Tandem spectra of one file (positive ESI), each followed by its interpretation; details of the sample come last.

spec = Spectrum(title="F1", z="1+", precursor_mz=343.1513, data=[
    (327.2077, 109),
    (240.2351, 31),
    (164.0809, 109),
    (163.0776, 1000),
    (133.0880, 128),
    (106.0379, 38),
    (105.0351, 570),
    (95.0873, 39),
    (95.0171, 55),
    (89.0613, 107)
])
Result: Ion formula C18H24NaO5+; adduct and structure open. This ion alone may not settle the call. Much of the strong signal is not assigned to this ion. Retention time: 242 s.

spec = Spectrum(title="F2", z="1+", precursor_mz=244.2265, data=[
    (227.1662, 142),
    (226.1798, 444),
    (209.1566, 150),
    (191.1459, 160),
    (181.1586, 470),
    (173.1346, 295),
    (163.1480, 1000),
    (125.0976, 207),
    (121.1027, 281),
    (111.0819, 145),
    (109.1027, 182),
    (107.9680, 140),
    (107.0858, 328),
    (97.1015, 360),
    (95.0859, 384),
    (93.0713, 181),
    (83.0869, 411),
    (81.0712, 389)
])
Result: Ion formula probably C14H30NO2+. This ion alone may not settle the call. Retention time: 258 s.

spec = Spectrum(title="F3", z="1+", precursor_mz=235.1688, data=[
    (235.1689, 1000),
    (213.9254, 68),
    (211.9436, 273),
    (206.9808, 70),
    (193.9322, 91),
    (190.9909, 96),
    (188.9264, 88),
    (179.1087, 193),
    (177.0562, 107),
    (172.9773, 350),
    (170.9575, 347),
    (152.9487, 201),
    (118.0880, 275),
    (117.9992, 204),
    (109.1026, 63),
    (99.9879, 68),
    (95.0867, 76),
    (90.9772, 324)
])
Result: Ion formula C15H23O2+; adduct and structure open. This scan alone may not settle the call. Much of the strong signal is not assigned to this ion. Retention time: 261 s.

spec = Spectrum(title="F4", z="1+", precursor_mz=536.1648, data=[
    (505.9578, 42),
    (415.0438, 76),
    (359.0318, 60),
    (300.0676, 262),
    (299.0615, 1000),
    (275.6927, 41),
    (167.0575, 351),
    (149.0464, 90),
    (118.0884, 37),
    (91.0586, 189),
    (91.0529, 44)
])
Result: Likely siloxane background ion. Retention time: 241 s.

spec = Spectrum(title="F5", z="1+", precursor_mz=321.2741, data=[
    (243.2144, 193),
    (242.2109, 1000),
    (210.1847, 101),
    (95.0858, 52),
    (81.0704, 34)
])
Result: Ion formula probably C16H37N2O4+. This ion alone may not settle the call. Retention time: 244 s.

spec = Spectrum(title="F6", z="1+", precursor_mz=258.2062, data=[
    (223.1716, 40),
    (187.1502, 54),
    (172.9537, 62),
    (163.1499, 71),
    (153.0931, 35),
    (149.1342, 36),
    (147.1185, 50),
    (140.0699, 39),
    (123.1181, 63, "C9H15+"),
    (121.1022, 59, "C9H13+"),
    (119.0869, 43),
    (118.0874, 53, "C5H12NO2+"),
    (113.0599, 1000, "C6H9O2+"),
    (109.1023, 45, "C8H13+"),
    (107.0865, 43, "C8H11+"),
    (95.0864, 114, "C7H11+"),
    (81.0711, 66, "C6H9+")
])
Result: Ion formula probably C14H28NO3+. Retention time: 240 s.

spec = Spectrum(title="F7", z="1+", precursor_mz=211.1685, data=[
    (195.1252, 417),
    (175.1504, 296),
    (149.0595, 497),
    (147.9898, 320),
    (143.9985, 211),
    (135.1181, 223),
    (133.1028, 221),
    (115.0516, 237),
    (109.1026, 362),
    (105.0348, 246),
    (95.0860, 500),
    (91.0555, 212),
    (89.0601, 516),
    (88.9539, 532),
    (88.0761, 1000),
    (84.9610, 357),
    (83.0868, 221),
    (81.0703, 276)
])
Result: Likely formula C13H22O2 ([M+H]+, ion C13H23O2+). Much of the strong signal is not assigned to this ion. Retention time: 244 s.

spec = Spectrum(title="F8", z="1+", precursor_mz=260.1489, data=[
    (149.0255, 30),
    (114.0633, 93),
    (113.0599, 1000, "C6H9O2+"),
    (90.9771, 237)
])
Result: [M+NH4]+ of C12H18O5; best candidate, uncertain: C=C(C)C(=O)OCCOCCOC(=O)C(=C)C. Retention time: 248 s.
Candidates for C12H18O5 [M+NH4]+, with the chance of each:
C=C(C)C(=O)OCCOCCOC(=O)C(=C)C 54%
something else 46%

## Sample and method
Mass spectrometer: Orbitrap (Q-Exactive)
Study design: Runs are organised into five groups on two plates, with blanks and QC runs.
Run details: run type: blank
